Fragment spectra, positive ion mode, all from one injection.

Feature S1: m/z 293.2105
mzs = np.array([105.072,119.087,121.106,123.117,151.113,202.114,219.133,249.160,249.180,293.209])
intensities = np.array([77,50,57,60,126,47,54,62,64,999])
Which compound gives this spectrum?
By mass alone: 123.117 C9H15+. RT 5.8 min.

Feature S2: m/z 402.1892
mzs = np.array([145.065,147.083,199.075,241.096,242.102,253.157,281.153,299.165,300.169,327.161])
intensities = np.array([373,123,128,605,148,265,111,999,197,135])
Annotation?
Ion C22H28NO6+, likely [M+H]+ of C22H27NO6; structure open. RT 4.1 min.
Assigned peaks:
  145.065 C10H9O+
  199.075 C13H11O2+
  241.096 C11H15NO5+•
  242.102 C11H16NO5+
  281.153 C19H21O2+
  299.165 C19H23O3+
  327.161 C20H23O4+ loss of C2H5NO2

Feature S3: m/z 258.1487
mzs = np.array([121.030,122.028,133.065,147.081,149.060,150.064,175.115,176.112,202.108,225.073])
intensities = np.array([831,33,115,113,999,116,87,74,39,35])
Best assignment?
Best ion formula, uncertain: C16H20NO2+. RT 5.3 min.
Assigned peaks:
  133.065 C9H9O+
  147.081 C10H11O+
  149.060 C9H9O2+

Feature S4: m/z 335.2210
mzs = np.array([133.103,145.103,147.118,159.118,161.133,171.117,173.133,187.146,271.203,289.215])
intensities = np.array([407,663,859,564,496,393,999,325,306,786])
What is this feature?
Ion formula C20H31O4+; adduct and structure open. This scan alone may not settle the call. RT 4.3 min.

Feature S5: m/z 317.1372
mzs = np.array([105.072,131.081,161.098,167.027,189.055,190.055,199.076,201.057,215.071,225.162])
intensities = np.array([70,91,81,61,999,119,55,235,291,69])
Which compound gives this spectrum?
Ion C18H21O5+, likely [M+H]+ of C18H20O5; structure open. RT 4.3 min.
Assigned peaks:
  189.055 C11H9O3+
  199.076 C13H11O2+
  215.071 C13H11O3+
Structure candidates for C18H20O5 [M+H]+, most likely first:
  0.18 CC(=O)OC(CC=C(C)C)c1coc(-c2cc(O)ccc2O)c1
  0.82 other

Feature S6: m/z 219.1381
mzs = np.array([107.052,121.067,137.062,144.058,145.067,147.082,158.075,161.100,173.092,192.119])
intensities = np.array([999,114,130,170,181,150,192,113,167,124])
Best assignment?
Ion formula C14H19O2+; adduct and structure open. This scan alone may not settle the call. Much of the strong signal is not assigned to this ion. RT 5.0 min.

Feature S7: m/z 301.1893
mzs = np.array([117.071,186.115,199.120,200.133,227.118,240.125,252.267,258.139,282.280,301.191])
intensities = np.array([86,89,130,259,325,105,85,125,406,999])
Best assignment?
Best ion formula, uncertain: C18H25N2O2+. This scan alone may not settle the call. RT 5.7 min.

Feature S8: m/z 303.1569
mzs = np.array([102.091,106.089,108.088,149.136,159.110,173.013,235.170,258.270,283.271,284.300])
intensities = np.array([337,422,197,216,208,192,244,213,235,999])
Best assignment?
Best ion formula, uncertain: C16H24NaO4+. This scan alone may not settle the call. RT 5.5 min.

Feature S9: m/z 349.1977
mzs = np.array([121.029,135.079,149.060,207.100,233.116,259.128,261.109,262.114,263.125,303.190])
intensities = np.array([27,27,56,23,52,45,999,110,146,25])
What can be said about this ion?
Ion C18H30NaO5+, likely [M+Na]+ of C18H30O5; structure open. This ion alone may not settle the call. RT 5.4 min.
Assigned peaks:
  149.060 C9H9O2+
  233.116 C12H18NaO3+
  261.109 C13H18NaO4+ loss of C5H12O
  263.125 C13H20NaO4+ loss of C5H10O

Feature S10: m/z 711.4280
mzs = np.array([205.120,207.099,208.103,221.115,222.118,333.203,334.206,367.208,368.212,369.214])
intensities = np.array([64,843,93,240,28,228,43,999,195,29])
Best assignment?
Best ion formula, uncertain: C36H64NaO12+. RT 5.3 min.
Assigned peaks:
  205.120 C11H18NaO2+
  207.099 C10H16NaO3+
  221.115 C11H18NaO3+
  333.203 C18H30NaO4+

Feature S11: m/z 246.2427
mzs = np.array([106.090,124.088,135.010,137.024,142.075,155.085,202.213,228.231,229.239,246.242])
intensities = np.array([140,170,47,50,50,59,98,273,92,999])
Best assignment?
Best ion formula, uncertain: C14H32NO2+. RT 4.3 min.

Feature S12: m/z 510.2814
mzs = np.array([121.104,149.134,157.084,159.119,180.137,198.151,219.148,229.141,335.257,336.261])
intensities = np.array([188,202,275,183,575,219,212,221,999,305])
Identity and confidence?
Best ion formula, uncertain: C28H41NNaO6+. RT 5.0 min.
Assigned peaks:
  157.084 C6H14NaO3+
  180.137 C9H19NNaO+
  229.141 C10H22NaO4+

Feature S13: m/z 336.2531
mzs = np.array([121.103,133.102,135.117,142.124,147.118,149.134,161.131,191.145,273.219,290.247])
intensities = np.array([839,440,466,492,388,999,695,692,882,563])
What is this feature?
By mass alone: 147.118 C11H15+, 142.124 C8H16NO+, 135.117 C10H15+, 133.102 C10H13+. RT 5.0 min.

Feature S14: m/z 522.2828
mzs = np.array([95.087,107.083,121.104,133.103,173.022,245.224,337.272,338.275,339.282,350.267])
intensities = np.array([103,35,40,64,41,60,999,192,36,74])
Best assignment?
Best ion formula, uncertain: C24H45NO9P+. This scan alone may not settle the call. RT 5.6 min.

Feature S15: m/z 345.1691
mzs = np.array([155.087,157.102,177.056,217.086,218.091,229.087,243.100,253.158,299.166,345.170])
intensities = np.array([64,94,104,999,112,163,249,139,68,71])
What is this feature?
Ion formula C20H25O5+; adduct and structure open. This scan alone may not settle the call. RT 4.5 min.
Assigned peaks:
  177.056 C10H9O3+
  217.086 C13H13O3+
  229.087 C14H13O3+
  299.166 C19H23O3+ loss of CH2O2
  345.170 C20H25O5+ (precursor)

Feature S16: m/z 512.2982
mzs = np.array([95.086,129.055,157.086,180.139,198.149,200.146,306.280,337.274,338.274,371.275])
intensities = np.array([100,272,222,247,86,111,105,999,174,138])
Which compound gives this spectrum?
By mass alone: 129.055 C6H9O3+, 95.086 C7H11+. RT 5.2 min.

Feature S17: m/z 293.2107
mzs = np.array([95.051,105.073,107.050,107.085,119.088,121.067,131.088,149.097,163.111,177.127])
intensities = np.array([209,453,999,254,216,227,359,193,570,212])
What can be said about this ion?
Ion formula C18H29O3+; adduct and structure open. This scan alone may not settle the call. Much of the strong signal is not assigned to this ion. RT 5.1 min.

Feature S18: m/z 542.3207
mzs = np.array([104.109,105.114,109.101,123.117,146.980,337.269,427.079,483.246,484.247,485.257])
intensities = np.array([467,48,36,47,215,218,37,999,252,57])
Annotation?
Best ion formula, uncertain: C26H50NNaO7P+. This scan alone may not settle the call. RT 5.8 min.

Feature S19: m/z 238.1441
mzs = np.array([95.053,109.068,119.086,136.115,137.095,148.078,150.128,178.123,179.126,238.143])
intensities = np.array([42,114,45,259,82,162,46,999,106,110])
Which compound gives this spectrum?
Ion C13H20NO3+, likely [M+H]+ of C13H19NO3; structure open. This scan alone may not settle the call. RT 4.7 min.
Assigned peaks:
  119.086 C9H11+
  150.128 C10H16N+ loss of C3H4O3
  178.123 C11H16NO+ loss of C2H4O2
  238.143 C13H20NO3+ (precursor)

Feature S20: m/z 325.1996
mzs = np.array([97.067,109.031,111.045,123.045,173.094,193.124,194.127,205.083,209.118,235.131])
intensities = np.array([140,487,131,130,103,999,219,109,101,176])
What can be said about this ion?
Best ion formula, uncertain: C18H29O5+. RT 4.8 min.
Assigned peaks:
  111.045 C6H7O2+
  123.045 C7H7O2+
  193.124 C12H17O2+
  209.118 C12H17O3+
Structure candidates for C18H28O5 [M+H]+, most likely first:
  0.40 CC(C)(C)c1ccc2c(c1)OCCOCCOCCOCCO2
  0.60 other

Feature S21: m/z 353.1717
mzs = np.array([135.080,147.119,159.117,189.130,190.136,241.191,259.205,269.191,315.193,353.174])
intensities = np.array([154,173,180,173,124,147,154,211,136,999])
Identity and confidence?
Best ion formula, uncertain: C20H26NaO4+. RT 4.6 min.

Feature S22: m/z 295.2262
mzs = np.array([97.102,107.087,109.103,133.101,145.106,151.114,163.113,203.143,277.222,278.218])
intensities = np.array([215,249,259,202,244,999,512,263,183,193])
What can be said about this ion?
Ion formula C18H31O3+; adduct and structure open. This scan alone may not settle the call. Much of the strong signal is not assigned to this ion. RT 5.1 min.

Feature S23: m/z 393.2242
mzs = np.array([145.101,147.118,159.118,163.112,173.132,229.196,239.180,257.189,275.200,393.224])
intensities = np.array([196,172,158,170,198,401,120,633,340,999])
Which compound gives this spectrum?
Ion C20H34NaO6+, likely [M+Na]+ of C20H34O6; structure open. RT 4.1 min.
Assigned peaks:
  145.101 C11H13+
  159.118 C12H15+
  163.112 C11H15O+
  173.132 C13H17+
  229.196 C17H25+
  239.180 C18H23+
  393.224 C20H34NaO6+ (precursor)
Structure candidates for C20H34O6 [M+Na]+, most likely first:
  0.18 grayanotoxin III, CC1(O)CC23CC(O)C4(O)C(CC(O)C4(C)C)C(C)(O)C2CCC1C3O
  0.04 CC1(O)CC23CC1CCC2C(C)(O)C1CC(O)C(C)(C)C1(O)C(O)C3O
  0.04 CC1(O)C2CCC3(O)CC2(CC(O)C2(O)C1CC(O)C2(C)C)CC3(C)O
  0.03 CC1CCC2C(C)(CO)C(O)CCC2(C)C12CCC(CO)(CC(=O)O)O2
  0.71 other

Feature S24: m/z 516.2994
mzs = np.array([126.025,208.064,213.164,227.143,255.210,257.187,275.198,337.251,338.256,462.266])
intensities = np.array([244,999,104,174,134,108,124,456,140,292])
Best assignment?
Likely Taurocholic acid, CC(CCC(=O)NCCS(=O)(=O)O)C1CCC2C3C(O)CC4CC(O)CCC4(C)C3CC(O)C12C or a close isomer (C26H45NO7S, [M+H]+). Class: Steroids and steroid derivatives. RT 4.2 min.
Assigned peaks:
  208.064 C7H14NO4S+
  213.164 C16H21+
  227.143 C16H19O+
  255.210 C19H27+
  462.266 C26H40NO4S+ loss of 3 H2O

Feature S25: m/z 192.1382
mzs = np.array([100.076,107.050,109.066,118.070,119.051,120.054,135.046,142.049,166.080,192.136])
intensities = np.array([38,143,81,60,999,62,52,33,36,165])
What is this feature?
Ion formula C12H18NO+; adduct and structure open. This scan alone may not settle the call. Much of the strong signal is not assigned to this ion. RT 4.4 min.

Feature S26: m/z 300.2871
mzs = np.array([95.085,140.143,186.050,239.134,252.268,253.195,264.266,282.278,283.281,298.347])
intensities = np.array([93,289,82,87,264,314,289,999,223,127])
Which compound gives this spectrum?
Mass differences fit H2O to 282.278. By mass alone: 140.143 C9H18N+, 95.085 C7H11+. RT 5.7 min.

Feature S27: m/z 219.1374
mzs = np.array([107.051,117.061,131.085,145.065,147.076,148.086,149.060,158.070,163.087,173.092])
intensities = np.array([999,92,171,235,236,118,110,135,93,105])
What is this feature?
Best ion formula, uncertain: C14H19O2+. RT 4.4 min.

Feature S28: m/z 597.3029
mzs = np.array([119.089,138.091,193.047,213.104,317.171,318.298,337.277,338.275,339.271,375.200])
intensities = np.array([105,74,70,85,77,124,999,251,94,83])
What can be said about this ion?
Best ion formula, uncertain: C27H50O12P+. This scan alone may not settle the call. RT 5.5 min.

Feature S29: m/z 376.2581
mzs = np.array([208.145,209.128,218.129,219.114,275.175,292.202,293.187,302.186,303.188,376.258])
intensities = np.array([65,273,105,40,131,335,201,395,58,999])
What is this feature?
[M+H]+ of C21H33N3O3, probably CC(C)(C)C(=O)Nc1cc(NC(=O)C(C)(C)C)cc(NC(=O)C(C)(C)C)c1. Class: Benzene and substituted derivatives. RT 5.2 min.
Assigned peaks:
  208.145 C11H18N3O+
  209.128 C11H17N2O2+
  218.129 C12H16N3O+
  219.114 C12H15N2O2+
  275.175 C16H23N2O2+ from *c1cc(NC(=O)C(C)(C)C)cc(NC(=O)C(C)(C)C)c1
  292.202 C16H26N3O2+ from *Nc1cc(NC(=O)C(C)(C)C)cc(NC(=O)C(C)(C)C)c1
  293.187 C16H25N2O3+ loss of C5H9N
  302.186 C17H24N3O2+ loss of C4H10O
  376.258 C21H34N3O3+ (precursor)
Structure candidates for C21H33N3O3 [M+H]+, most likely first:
  0.71 CC(C)(C)C(=O)Nc1cc(NC(=O)C(C)(C)C)cc(NC(=O)C(C)(C)C)c1
  0.29 other

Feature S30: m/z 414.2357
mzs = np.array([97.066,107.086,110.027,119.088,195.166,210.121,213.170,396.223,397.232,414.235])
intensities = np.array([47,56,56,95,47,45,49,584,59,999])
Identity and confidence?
Ion formula C21H33N3NaO4+; adduct and structure open. This ion alone may not settle the call. RT 5.7 min.

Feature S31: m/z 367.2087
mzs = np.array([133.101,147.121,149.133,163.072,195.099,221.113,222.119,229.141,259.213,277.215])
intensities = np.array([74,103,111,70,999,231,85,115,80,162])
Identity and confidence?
Best ion formula, uncertain: C18H32NaO6+. RT 5.9 min.
Assigned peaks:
  133.101 C10H13+
  149.133 C11H17+
  163.072 C8H12NaO2+
  195.099 C9H16NaO3+
  229.141 C10H22NaO4+

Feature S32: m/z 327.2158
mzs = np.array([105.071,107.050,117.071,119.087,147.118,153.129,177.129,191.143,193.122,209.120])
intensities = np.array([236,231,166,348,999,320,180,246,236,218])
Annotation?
Ion C18H31O5+, likely [M+H]+ of C18H30O5; structure open. RT 5.4 min.
Assigned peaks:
  105.071 C8H9+
  107.050 C7H7O+
  117.071 C9H9+
  119.087 C9H11+
  147.118 C11H15+
  153.129 C10H17O+
  191.143 C13H19O+
  193.122 C12H17O2+

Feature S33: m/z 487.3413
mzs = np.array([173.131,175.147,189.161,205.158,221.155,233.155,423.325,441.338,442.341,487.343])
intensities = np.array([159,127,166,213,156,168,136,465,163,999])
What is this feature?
Ion C30H47O5+, likely [M+H]+ of C30H46O5; structure open. RT 5.1 min.

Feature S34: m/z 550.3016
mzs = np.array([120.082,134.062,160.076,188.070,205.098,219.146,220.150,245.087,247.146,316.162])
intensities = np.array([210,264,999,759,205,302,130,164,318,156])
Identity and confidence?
Ion C30H40N5O5+, likely [M+H]+ of C30H39N5O5; structure open. RT 5.8 min.
Assigned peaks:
  120.082 C8H10N+
  160.076 C10H10NO+
  188.070 C11H10NO2+
  205.098 C11H13N2O2+
  219.146 C8H19N4O3+
  245.087 C8H13N4O5+
  247.146 C14H19N2O2+
  316.162 C12H22N5O5+

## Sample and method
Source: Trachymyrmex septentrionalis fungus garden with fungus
MS platform: maXis
Extract: dichloromethane-methanol 2:1
Method: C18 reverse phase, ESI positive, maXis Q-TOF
Strain: JKS1884
Material: fungus garden
Title: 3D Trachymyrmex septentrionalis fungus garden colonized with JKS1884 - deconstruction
